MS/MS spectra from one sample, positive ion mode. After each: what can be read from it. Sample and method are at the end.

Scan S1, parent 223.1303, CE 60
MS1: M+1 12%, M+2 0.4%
55.0544 13 C4H7+
56.9649 15
67.0542 8 C5H7+
69.0334 3 C4H5O+
71.0493 10 C4H7O+
79.0543 16 C6H7+
81.0700 13 C6H9+
83.0491 4 C5H7O+
83.0856 13 C6H11+
84.9602 5
91.0542 16 C7H7+
93.0700 12 C7H9+
95.0493 12 C6H7O+
95.0857 4 C7H11+
97.0648 4 C6H9O+
105.0448 7
105.0701 10 C8H9+
107.0857 5 C8H11+
109.0649 6 C7H9O+
119.0858 7 C9H11+
121.0650 4 C8H9O+
123.0808 11 C8H11O+
149.0237 5
163.0283 6
163.1115 5 C11H15O+ (loss of H5NaO2)
165.0909 5
191.1048 11 C10H16NaO2+ (loss of CH4O)
223.1309 100 C11H20NaO3+ (precursor)
Call: Ion formula probably C11H20NaO3+. (p = 0.77). tR 360 s.

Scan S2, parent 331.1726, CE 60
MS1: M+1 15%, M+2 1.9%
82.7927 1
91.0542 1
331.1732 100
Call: Composition C14H28NaO7+; not identified further. This scan alone may not settle the call. tR 358 s.

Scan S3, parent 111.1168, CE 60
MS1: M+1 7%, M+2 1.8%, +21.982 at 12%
55.0545 31 C4H7+ (loss of C4H8)
69.0699 100 C5H9+ (loss of C3H6)
83.0492 7
95.0127 5
Call: Likely formula C8H16O ([M+H-H2O]+, ion C8H15+). This scan alone may not settle the call. (p = 0.73). tR 365 s.

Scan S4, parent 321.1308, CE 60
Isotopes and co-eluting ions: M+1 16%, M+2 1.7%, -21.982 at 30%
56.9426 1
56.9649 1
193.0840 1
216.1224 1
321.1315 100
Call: Composition C15H22NaO6+; not identified further. Another ion of the same compound would help confirm this. tR 357 s.

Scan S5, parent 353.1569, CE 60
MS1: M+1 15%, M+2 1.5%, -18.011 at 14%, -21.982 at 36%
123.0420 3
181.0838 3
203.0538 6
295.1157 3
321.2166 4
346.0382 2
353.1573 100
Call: Ion formula probably C16H26NaO7+. tR 362 s.

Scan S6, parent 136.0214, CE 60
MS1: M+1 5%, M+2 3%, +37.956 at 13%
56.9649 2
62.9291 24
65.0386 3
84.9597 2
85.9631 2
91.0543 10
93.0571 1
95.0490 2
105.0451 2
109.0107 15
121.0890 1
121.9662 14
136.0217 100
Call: Ion formula probably C7H6NS+. tR 360 s.

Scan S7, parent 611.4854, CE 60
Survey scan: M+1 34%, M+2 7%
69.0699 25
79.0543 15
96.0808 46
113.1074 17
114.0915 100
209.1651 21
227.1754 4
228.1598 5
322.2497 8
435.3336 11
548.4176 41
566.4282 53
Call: Mass differences fit C2H7N to 566.4282. Fragments with one fitting formula: 114.0915 C6H12NO+, 113.1074 C6H13N2+, 96.0808 C6H10N+, 79.0543 C6H7+, 69.0699 C5H9+. Ranked ion formulas (unconfirmed): C32H63N6O5+ (score 0.46, explains 98%). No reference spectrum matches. tR 354 s.

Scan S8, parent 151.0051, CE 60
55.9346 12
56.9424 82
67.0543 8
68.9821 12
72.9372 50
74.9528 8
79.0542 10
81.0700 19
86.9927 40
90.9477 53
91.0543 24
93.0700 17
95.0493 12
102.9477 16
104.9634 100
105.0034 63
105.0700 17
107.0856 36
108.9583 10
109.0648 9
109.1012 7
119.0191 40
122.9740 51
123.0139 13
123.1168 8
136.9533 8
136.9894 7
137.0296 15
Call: Reads as inorganic or metal-containing ion. (p = 0.80) The spectrum may be mixed. tR 362 s.

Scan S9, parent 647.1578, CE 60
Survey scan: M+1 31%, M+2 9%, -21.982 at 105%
331.1005 100 C12H20NaO9+
338.0410 7
339.0477 6 C16H12NaO7+
501.1016 6 C22H22NaO12+
647.1592 82 C28H32NaO16+ (precursor)
Call: Likely isorhamnetin-3-O-rutinoside, COc1cc(-c2oc3cc(O)cc(O)c3c(=O)c2OC2OC(COC3OC(C)C(O)C(O)C3O)C(O)C(O)C2O)ccc1O or a close isomer (C28H32O16, [M+Na]+). Likely class: Flavonoids. (p = 0.87). tR 364 s.

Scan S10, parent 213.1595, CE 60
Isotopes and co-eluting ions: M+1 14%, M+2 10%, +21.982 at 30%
55.0544 12 C4H7+
67.0544 10 C5H7+
70.0289 5 C3H4NO+
70.0652 23 C4H8N+
71.0492 6 C4H7O+
79.0543 10 C6H7+
81.0700 11 C6H9+
83.0855 12 C6H11+
84.9595 8
88.0758 100 C4H10NO+
91.0544 11 C7H7+
93.0700 14 C7H9+
95.0492 5 C6H7O+
95.0856 8 C7H11+
105.0701 4 C8H9+
107.0856 8 C8H11+
111.0806 6 C7H11O+
114.0553 6 C5H8NO2+ (loss of C6H13N)
213.1609 24 C11H21N2O2+ (precursor)
Call: Ion formula probably C11H21N2O2+. (p = 0.57). tR 362 s.

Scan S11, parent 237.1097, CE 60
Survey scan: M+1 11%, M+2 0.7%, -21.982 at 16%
56.9648 19
57.0336 35 C3H5O+
67.0542 19 C5H7+
69.0699 11 C5H9+
73.0468 13
79.0543 21 C6H7+
81.0698 13 C6H9+
83.0103 17 C2H4NaO2+
83.0851 9 C6H11+
91.0578 14
93.0700 15 C7H9+
98.9755 14
107.0858 12 C8H11+
119.0856 11 C9H11+
121.0306 9
123.0807 27 C8H11O+
135.1173 10 C10H15+
137.0964 22 C9H13O+
163.0737 17 C8H12NaO2+ (loss of C3H6O2)
177.0888 75 C9H14NaO2+ (loss of C2H4O2)
179.1081 11
180.0553 10
205.0847 20 C10H14NaO3+ (loss of CH4O)
219.1402 10
223.0650 18
237.1106 100 C11H18NaO4+ (precursor)
Call: Likely formula C11H18O4 ([M+Na]+, ion C11H18NaO4+). (p = 0.78). tR 365 s.

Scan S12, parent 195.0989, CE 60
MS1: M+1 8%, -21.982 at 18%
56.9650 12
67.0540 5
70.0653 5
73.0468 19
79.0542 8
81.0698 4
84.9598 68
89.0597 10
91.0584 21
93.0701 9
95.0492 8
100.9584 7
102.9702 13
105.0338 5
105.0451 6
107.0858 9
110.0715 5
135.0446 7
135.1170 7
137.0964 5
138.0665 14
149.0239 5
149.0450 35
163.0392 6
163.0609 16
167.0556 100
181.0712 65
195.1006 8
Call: Composition C9H16NaO3+; not identified further. Another ion of the same compound would help confirm this. Much of the strong signal is not assigned to this ion. tR 359 s.

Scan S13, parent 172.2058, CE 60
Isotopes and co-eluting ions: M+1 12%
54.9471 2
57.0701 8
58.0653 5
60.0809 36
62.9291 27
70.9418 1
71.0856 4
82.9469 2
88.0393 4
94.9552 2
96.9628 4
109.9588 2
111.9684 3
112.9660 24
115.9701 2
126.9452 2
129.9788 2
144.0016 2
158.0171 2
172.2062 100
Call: Likely formula C11H26N ([M]+, ion C11H26N+). tR 357 s.

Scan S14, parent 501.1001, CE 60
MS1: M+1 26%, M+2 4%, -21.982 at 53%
185.0423 84 C6H10NaO5+
338.0402 46 C16H11NaO7+•
339.0477 39 C16H12NaO7+
501.1010 100 C22H22NaO12+ (precursor)
Call: [M+Na]+ of C22H22O12; a weak lead is Isorhamnetin-3-O-glucoside, COc1cc(-c2oc3cc(O)cc(O)c3c(=O)c2OC2OC(CO)C(O)C(O)C2O)ccc1O or something close to it. Likely class: Flavonoids. (p = 0.65). tR 361 s.
Possible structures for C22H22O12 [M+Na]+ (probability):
  0.65 Isorhamnetin-3-O-glucoside, COc1cc(-c2oc3cc(O)cc(O)c3c(=O)c2OC2OC(CO)C(O)C(O)C2O)ccc1O
  0.20 Rhamnetin 3-galactoside, COc1cc(O)c2c(=O)c(OC3OC(CO)C(O)C(O)C3O)c(-c3ccc(O)c(O)c3)oc2c1
  0.15 something else

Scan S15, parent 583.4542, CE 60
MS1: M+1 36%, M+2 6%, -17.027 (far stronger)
69.0700 26 C5H9+
79.0543 16 C6H7+
96.0809 42 C6H10N+
113.1075 17 C6H13N2+
114.0915 100 C6H12NO+
209.1651 18 C12H21N2O+
227.1760 4 C12H23N2O2+
322.2498 7 C18H32N3O2+
435.3339 7 C24H43N4O3+
453.3441 5 C24H45N4O4+
548.4179 31 C30H54N5O4+ (loss of H2O + NH3)
566.4288 45 C30H56N5O5+ (loss of NH3)
Call: [M+NH4]+ of C30H55N5O5; best candidate, uncertain: O=C1CCCCCNC(=O)CCCCCNC(=O)CCCCCNC(=O)CCCCCNC(=O)CCCCCN1. (p = 0.67). tR 355 s.
Possible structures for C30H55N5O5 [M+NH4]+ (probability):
  0.67 O=C1CCCCCNC(=O)CCCCCNC(=O)CCCCCNC(=O)CCCCCNC(=O)CCCCCN1
  0.33 something else

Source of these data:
Source: Cormus domestica
Acquired on: Thermo Q Exactive Orbitrap
Material: fruit
Method: positive mode, data-dependent top5 MS2
Time: T3 (ripening stage 3)
Extract: ethanol:water 4:1
Sample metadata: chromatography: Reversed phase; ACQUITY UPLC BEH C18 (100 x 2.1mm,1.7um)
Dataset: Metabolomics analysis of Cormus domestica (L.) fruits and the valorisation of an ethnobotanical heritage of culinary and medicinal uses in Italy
